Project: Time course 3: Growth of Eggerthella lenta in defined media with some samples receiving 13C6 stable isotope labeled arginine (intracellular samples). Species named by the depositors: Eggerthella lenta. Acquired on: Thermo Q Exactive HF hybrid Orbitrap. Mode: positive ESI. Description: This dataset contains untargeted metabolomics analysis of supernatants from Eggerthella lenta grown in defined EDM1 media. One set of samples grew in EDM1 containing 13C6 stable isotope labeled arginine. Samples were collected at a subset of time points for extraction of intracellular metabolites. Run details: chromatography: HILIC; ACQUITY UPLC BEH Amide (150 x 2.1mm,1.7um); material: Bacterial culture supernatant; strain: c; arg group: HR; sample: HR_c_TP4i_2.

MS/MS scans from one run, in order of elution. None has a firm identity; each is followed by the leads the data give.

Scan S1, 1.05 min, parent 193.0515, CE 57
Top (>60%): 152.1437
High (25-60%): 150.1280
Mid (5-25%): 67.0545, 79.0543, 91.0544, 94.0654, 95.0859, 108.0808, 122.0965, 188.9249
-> Fragments with one fitting formula: 91.0544 C7H7+, 79.0543 C6H7+, 67.0545 C5H7+. No confident formula. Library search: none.

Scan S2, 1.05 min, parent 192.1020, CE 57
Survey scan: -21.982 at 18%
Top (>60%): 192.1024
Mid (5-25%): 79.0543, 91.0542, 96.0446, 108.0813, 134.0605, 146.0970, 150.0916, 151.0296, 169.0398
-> Precursor loses C2H2O to 150.0916, CH2O2 to 146.0970. Fragment formulas: 150.0916 C9H12NO+, 146.0970 C10H12N+, 134.0605 C8H8NO+, 108.0813 C7H10N+, 91.0542 C7H7+, 79.0543 C6H7+. Ion formula C11H14NO2+; adduct and structure open.

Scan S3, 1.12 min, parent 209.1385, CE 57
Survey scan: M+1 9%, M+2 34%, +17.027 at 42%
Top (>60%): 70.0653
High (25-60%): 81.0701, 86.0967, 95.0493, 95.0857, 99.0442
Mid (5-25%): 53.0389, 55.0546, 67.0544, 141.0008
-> Fragments with one fitting formula: 86.0967 C5H12N+, 70.0653 C4H8N+. No confident formula. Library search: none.

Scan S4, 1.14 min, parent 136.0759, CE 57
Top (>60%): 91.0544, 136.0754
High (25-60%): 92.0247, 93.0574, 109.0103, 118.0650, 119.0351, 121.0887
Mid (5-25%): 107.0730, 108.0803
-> Precursor loses CH3NO to 91.0544. Ion formula C8H10NO+; adduct and structure open. The spectrum may be mixed.

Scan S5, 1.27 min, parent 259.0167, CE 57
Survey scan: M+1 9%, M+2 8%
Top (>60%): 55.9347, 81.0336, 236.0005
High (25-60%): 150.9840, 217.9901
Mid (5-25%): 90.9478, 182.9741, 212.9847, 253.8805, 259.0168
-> Reads as inorganic or metal-containing ion.

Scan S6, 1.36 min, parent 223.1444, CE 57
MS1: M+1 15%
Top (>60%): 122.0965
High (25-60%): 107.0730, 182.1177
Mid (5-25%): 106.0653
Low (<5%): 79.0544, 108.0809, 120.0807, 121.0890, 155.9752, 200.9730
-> Best ion formula, uncertain: C12H19N2O2+. The call may need more than this one scan.

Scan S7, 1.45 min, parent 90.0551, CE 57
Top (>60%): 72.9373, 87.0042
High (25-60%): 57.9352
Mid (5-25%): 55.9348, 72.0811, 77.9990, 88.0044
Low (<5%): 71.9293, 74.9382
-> Ion formula C3H8NO2+; adduct and structure open. Some main peaks are unassigned, so the spectrum may be mixed. The spectrum may be mixed.

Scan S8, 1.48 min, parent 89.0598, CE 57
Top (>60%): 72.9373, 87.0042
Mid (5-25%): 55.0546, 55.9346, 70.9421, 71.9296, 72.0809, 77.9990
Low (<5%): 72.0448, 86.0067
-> Ion formula C4H9O2+; adduct and structure open. A better scan would help confirm this. Some main peaks are unassigned, so the spectrum may be mixed. The spectrum may be mixed.

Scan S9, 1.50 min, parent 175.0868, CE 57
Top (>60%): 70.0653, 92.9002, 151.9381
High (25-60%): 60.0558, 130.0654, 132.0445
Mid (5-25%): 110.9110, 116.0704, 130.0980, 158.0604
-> Precursor loses CH3NO to 130.0654. Best ion formula, uncertain: C10H11N2O+. The call may need more than this one scan. The spectrum may be mixed.

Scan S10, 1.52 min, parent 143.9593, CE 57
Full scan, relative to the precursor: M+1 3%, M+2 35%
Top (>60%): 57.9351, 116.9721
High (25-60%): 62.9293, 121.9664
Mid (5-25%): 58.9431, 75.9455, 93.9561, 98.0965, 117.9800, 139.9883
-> Reads as inorganic or metal-containing ion.

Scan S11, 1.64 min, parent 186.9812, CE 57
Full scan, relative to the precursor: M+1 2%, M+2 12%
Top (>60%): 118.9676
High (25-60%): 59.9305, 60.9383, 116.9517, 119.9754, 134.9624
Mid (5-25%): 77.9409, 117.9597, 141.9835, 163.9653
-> Reads as inorganic or metal-containing ion.

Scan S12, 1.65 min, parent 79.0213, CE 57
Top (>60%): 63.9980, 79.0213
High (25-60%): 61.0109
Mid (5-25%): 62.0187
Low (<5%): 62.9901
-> Precursor loses H2O to 61.0109. [M+H]+ of C2H6OS: Dimethyl sulfoxide, C[S+](C)[O-].
Ranked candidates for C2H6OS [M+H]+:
- Dimethyl sulfoxide, C[S+](C)[O-], p=0.90
- something else, p=0.10

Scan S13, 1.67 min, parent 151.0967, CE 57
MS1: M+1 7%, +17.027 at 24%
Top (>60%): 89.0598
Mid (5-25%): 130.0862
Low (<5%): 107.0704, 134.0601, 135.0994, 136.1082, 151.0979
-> [M+H]+ of C6H14O4, probably Triethylene glycol, OCCOCCOCCO. Class: Organooxygen compounds.
Ranked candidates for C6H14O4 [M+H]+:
- Triethylene glycol, OCCOCCOCCO, p=0.77
- something else, p=0.23

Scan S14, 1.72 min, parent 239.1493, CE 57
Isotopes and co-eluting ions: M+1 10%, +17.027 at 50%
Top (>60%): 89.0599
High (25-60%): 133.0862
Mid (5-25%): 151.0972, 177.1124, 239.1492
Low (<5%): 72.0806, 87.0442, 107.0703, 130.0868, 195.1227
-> Fragment formulas: 133.0862 C6H13O3+, 89.0599 C4H9O2+. [M+H]+ of C10H22O6, probably pentaethylene glycol, OCCOCCOCCOCCOCCO. Class: Organooxygen compounds.
Ranked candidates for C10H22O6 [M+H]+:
- pentaethylene glycol, OCCOCCOCCOCCOCCO, p=0.90
- something else, p=0.10

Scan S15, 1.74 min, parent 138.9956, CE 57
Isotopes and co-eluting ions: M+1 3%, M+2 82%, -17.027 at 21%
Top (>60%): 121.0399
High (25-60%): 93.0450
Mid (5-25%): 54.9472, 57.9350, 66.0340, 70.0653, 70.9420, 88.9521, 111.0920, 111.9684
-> Reads as inorganic or metal-containing ion. A better scan would help confirm this.
